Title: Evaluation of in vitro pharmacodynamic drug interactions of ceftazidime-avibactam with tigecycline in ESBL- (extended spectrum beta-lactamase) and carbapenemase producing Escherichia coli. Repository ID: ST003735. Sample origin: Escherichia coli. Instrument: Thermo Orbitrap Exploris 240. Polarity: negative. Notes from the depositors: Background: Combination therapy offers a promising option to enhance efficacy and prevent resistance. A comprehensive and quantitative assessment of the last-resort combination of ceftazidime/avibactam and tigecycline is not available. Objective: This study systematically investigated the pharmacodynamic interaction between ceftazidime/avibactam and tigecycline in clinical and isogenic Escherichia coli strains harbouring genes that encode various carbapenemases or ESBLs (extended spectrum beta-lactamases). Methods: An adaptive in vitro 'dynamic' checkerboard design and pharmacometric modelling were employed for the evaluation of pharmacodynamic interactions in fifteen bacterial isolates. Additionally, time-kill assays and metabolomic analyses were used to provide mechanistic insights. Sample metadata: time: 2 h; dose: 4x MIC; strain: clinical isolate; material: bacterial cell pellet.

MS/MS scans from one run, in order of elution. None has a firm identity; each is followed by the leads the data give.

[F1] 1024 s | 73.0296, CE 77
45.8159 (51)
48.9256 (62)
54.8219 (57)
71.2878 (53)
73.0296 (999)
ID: Best ion formula, uncertain: C3H5O2-. This scan alone may not settle the call.

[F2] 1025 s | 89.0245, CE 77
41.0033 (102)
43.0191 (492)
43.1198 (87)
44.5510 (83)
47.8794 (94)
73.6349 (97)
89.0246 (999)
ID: Ion formula C3H5O3-; adduct and structure open.
Fragment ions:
- 89.0246 C3H5O3- precursor
- 43.0191 C2H3O-
- 41.0033 C2HO-

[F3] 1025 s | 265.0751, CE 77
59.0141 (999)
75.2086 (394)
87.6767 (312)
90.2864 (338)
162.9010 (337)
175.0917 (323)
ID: Best ion formula, uncertain: C10H17O6S-. This scan alone may not settle the call. Some main peaks are unassigned, so the spectrum may be mixed.

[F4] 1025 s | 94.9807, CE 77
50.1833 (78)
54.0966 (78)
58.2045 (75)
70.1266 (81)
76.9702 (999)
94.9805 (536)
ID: Likely formula CH4O3S ([M-H]-, ion CH3O3S-). This scan alone may not settle the call.
Fragment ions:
- 94.9805 CH3O3S- precursor
- 76.9702 CHO2S-
Structure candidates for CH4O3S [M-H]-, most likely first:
- Methanesulfonic acid, CS(=O)(=O)O, p=0.29
- C=S(=O)(O)O, p=0.05
- hydroxymethanesulfinic acid, O=S(O)CO, p=0.03
- not listed, p=0.63

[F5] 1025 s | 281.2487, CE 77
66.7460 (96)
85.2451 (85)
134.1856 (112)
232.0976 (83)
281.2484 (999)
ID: Ion formula C18H33O2-; adduct and structure open. This scan alone may not settle the call.

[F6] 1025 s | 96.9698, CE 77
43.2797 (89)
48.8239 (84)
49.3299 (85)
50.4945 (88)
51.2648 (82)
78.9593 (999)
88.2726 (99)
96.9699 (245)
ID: Best ion formula, uncertain: CH2ClO3-. This scan alone may not settle the call.
Fragment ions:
- 96.9699 CH2ClO3- precursor
- 78.9593 CClO2-
Structure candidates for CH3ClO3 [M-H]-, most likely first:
- chloromethanetriol, OC(O)(O)Cl, p=0.22
- not listed, p=0.78

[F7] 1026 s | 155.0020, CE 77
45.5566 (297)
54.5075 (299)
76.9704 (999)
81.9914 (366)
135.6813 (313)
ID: Best ion formula, uncertain: C3H7O5S-. This scan alone may not settle the call.
Fragment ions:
- 76.9704 CHO2S-
Structure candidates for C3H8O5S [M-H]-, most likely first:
- methyl 2,2-dihydroxyethanesulfonate, COS(=O)(=O)CC(O)O, p=0.10
- not listed, p=0.90

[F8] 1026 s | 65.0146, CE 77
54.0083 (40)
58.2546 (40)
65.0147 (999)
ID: Ion formula C3HN2-; adduct and structure open. This scan alone may not settle the call.

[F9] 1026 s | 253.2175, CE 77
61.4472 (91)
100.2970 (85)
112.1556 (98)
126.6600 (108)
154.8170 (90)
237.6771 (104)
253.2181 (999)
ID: Ion formula C16H29O2-; adduct and structure open. This scan alone may not settle the call.

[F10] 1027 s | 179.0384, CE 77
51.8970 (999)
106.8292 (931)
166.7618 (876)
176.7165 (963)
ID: Best ion formula, uncertain: C6H11O4S-. This scan alone may not settle the call. Some main peaks are unassigned, so the spectrum may be mixed.

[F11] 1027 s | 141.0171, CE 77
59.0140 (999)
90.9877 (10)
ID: Best ion formula, uncertain: C4H6NaO4-. This ion alone may not settle the call.
Fragment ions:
- 59.0140 C2H3O2-

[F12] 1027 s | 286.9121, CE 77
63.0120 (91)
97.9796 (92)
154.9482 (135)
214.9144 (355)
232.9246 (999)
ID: Reads as inorganic or metal-containing ion. This scan alone may not settle the call.

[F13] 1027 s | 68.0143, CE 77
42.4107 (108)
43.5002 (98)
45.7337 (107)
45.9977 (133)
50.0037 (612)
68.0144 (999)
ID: Likely formula C3H3NO ([M-H]-, ion C3H2NO-). This scan alone may not settle the call.
Fragment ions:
- 68.0144 C3H2NO- precursor
- 50.0037 C3N-
Structure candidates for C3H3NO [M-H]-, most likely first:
- 2-aminocycloprop-2-en-1-one, Nc1cc1=O, p=0.04
- Propiolamide, C#CC(N)=O, p=0.04
- Acetyl cyanide, CC(=O)C#N, p=0.03
- not listed, p=0.89

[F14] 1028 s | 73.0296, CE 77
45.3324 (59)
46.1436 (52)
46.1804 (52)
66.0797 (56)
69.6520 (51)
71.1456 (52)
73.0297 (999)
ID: Ion formula C3H5O2-; adduct and structure open. This scan alone may not settle the call.

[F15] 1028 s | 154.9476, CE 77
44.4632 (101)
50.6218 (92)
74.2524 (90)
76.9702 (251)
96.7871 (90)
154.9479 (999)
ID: Ion formula C2H3O4S2-; adduct and structure open. This scan alone may not settle the call. The spectrum may be mixed.

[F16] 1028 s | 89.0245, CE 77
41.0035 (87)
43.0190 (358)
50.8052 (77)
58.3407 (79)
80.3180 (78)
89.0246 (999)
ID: Ion formula C3H5O3-; adduct and structure open.
Fragment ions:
- 89.0246 C3H5O3- precursor
- 43.0190 C2H3O-
- 41.0035 C2HO-

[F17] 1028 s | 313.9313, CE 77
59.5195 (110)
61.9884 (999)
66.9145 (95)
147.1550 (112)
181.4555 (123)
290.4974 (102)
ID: Reads as inorganic or metal-containing ion. This scan alone may not settle the call.

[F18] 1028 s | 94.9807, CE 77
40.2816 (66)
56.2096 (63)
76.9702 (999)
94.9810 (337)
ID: Likely formula CH4O3S ([M-H]-, ion CH3O3S-). This scan alone may not settle the call.
Fragment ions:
- 94.9810 CH3O3S- precursor
- 76.9702 CHO2S-
Structure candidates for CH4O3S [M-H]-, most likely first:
- Methanesulfonic acid, CS(=O)(=O)O, p=0.26
- C=S(=O)(O)O, p=0.03
- not listed, p=0.71

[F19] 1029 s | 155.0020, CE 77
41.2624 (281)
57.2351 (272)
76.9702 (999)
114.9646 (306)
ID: Ion formula C3H7O5S-; adduct and structure open. This scan alone may not settle the call.
Fragment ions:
- 76.9702 CHO2S-
Structure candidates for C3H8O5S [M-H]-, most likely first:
- methyl 2,2-dihydroxyethanesulfonate, COS(=O)(=O)CC(O)O, p=0.12
- not listed, p=0.88

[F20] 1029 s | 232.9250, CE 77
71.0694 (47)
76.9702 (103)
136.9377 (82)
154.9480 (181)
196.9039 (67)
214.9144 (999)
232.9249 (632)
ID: Reads as inorganic or metal-containing ion.

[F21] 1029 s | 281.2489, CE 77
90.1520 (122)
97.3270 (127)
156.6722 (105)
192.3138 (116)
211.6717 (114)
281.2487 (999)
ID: Ion formula C18H33O2-; adduct and structure open. This scan alone may not settle the call.

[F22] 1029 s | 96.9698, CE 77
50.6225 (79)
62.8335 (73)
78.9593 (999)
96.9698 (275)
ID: Best ion formula, uncertain: CH2ClO3-. This scan alone may not settle the call.
Fragment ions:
- 96.9698 CH2ClO3- precursor
- 78.9593 CClO2-
Structure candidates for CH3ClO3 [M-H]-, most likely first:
- chloromethanetriol, OC(O)(O)Cl, p=0.22
- not listed, p=0.78

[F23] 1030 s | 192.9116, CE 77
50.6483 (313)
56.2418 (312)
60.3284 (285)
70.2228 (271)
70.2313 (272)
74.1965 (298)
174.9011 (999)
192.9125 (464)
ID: Reads as inorganic or metal-containing ion. This scan alone may not settle the call.

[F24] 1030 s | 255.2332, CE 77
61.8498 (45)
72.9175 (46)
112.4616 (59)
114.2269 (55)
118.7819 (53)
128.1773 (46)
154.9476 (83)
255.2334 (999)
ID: Ion formula C16H31O2-; adduct and structure open. This scan alone may not settle the call.

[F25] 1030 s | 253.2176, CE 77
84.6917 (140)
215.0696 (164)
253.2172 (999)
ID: Ion formula C16H29O2-; adduct and structure open. This scan alone may not settle the call.

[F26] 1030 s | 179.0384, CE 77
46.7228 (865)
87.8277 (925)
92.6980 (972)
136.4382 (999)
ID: Best ion formula, uncertain: C6H11O4S-. This scan alone may not settle the call. Some main peaks are unassigned, so the spectrum may be mixed.

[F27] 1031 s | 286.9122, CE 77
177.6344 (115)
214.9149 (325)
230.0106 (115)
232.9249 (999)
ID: Reads as inorganic or metal-containing ion. This scan alone may not settle the call.

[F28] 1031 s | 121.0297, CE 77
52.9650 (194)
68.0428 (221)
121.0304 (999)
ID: Ion formula C7H5O2-; adduct and structure open. This scan alone may not settle the call.

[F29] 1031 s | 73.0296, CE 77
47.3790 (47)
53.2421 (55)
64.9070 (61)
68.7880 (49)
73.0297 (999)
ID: Ion formula C3H5O2-; adduct and structure open. This scan alone may not settle the call.

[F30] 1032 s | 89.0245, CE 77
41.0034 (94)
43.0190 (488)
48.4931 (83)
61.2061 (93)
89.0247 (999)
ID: Ion formula C3H5O3-; adduct and structure open.
Fragment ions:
- 89.0247 C3H5O3- precursor
- 43.0190 C2H3O-
- 41.0034 C2HO-

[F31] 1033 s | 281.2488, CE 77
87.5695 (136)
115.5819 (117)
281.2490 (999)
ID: Ion formula C18H33O2-; adduct and structure open. This scan alone may not settle the call.

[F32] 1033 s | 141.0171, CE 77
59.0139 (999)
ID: Ion formula C4H6NaO4-; adduct and structure open. This ion alone may not settle the call.
Fragment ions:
- 59.0139 C2H3O2-

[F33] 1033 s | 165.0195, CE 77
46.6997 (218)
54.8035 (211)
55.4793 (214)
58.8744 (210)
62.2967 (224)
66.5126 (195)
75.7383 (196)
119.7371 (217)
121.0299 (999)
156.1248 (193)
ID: Ion formula C8H5O4-; adduct and structure open. This scan alone may not settle the call. Some main peaks are unassigned, so the spectrum may be mixed.

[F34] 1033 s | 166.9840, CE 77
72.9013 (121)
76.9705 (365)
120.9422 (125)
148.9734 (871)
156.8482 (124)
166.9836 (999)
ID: Best ion formula, uncertain: C4H7O3S2-. This scan alone may not settle the call.
Fragment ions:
- 166.9836 C4H7O3S2- precursor
- 148.9734 C4H5O2S2-
- 120.9422 C2HO2S2-
- 76.9705 CHO2S-
